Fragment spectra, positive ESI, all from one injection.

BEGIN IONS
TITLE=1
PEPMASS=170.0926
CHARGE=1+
170.0927 100 precursor
109.0761 48 C6H9N2+ loss of CH3NO2
96.0682 39
152.0706 27
126.1026 24 C6H12N3+ loss of CO2
97.0762 11 C5H9N2+ from *Cc1cncn1C
126.0550 10 C6H8NO2+ loss of CH4N2
152.0821 9 C7H10N3O+ loss of H2O
124.0869 8 C6H10N3+ loss of CH2O2
108.0445 6 C6H6NO+ loss of CH6N2O
125.0710 5 C6H9N2O+ loss of CH3NO
153.0760 5
84.0811 5 C5H10N+ loss of C2H2N2O2
96.0445 4 C5H6NO+ loss of C2H6N2O
134.0599 4
110.9843 4
83.0605 4 C4H7N2+ from *c1cncn1C
95.0604 3 C5H7N2+ from *Cc1cncn1C
100.0758 3 C5H10NO+ loss of C2H2N2O
128.0707 2 C6H10NO2+ loss of CH2N2
84.0445 2 C4H6NO+ loss of C3H6N2O
68.0499 2 C4H6N+
70.0655 2 C4H8N+
82.9896 2
107.9600 2
124.0777 1
142.0359 1
147.0145 1
153.0639 1
124.0394 1
86.0602 1
110.0717 1
110.0603 1
130.0862 1
114.0669 1
112.0504 1
END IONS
Likely 3-methylhistidine, Cn1cncc1CC(N)C(=O)O (C7H11N3O2, [M+H]+). Retention time: 0.3 min.
Ranked candidates for C7H11N3O2 [M+H]+: 3-methylhistidine, Cn1cncc1CC(N)C(=O)O, p=78%; something else, p=22%

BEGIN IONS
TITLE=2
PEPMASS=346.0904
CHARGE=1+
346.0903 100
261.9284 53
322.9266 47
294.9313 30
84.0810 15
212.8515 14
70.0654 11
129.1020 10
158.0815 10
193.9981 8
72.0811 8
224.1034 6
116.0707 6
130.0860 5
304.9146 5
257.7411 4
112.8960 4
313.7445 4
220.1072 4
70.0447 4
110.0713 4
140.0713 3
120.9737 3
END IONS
Low-mass fragments fit 158.0815 C7H12NO3+, 140.0713 C7H10NO2+, 116.0707 C5H10NO2+, 110.0713 C5H8N3+, 84.0810 C5H10N+, 72.0811 C4H10N+, 70.0654 C4H8N+. Often a marker: 84.0810 (lysine or pipecolate immonium), 70.0654 (proline immonium); isomers are possible. Retention time: 0.3 min.

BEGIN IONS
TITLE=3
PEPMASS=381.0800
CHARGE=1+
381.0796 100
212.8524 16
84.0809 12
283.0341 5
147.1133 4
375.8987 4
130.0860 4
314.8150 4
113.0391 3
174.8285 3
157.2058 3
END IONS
Low-mass fragments fit 147.1133 C6H15N2O2+, 130.0860 C6H12NO2+, 113.0391 C9H5+, 84.0809 C5H10N+. Often a marker: 84.0809 (lysine or pipecolate immonium); isomers are possible. Retention time: 0.3 min.

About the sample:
Species: Homo sapiens
Instrument: Q Exactive
Sample metadata: time: 14 days after diet start; treatment: Rox diet; clinical group: rheumatoid arthritis; material: feces
Data set: Pilot Data - Human Rheumatoid arthritis
Keywords: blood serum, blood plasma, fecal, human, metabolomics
